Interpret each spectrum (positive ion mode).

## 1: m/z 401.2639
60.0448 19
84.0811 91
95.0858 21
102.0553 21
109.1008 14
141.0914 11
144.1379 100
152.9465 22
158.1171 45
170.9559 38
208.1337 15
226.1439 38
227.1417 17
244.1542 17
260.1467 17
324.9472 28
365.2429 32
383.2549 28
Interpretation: Neutral losses: H2O to 383.2549, 2 H2O to 365.2429. Ranked ion formulas (unconfirmed): C20H37N2O6+ 0.51. The first would be C20H36N2O6 as [M+H]+. Assuming C20H37N2O6+: fragment formulas: 383.2549 C20H35N2O5+, 365.2429 C20H33N2O4+, 260.1467 C12H22NO5+, 244.1542 C12H22NO4+, 226.1439 C12H20NO3+, 208.1337 C12H18NO2+, 158.1171 C8H16NO2+, 144.1379 C8H18NO+, 141.0914 C8H13O2+, 109.1008 C8H13+, 102.0553 C4H8NO2+, 95.0858 C7H11+, 84.0811 C5H10N+, 60.0448 C2H6NO+. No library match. Elutes at 340 s.

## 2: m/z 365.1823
60.0444 41 C2H6NO+
81.0700 27 C6H9+
84.0806 25 C5H10N+
93.0103 14
99.0809 15 C6H11O+
111.0544 12 C5H7N2O+
130.0851 15 C6H12NO2+
140.0702 79 C7H10NO2+
152.0475 73 C9H7NNa+
154.0447 12
157.0978 11
158.0811 34 C7H12NO3+
208.1107 17 C15H14N+
259.1228 12 C18H15N2+
329.1618 100
331.1591 25
347.1738 62 C20H24N2NaO2+ (loss of H2O)
349.1777 13
Interpretation: C20H26N2NaO3+; most likely C20H26N2O3 as [M+Na]+. No structure assigned. This ion alone may not settle the call. (p = 0.73). Elutes at 337 s.

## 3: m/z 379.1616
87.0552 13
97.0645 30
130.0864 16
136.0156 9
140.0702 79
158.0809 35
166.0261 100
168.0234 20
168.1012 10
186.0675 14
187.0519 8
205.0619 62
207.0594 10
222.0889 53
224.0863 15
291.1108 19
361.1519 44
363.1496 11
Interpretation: Neutral losses: H2O to 361.1519. Small ions: 130.0864 C6H12NO2+, 87.0552 C3H7N2O+. No formula scored well. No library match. Elutes at 331 s.

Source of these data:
Source: Streptomyces sp. BRA-346
Mass spectrometer: ESI-qQTOF Impact II
Sample metadata: medium: A1 medium; dose: 100 uM; treatment: procaine
Data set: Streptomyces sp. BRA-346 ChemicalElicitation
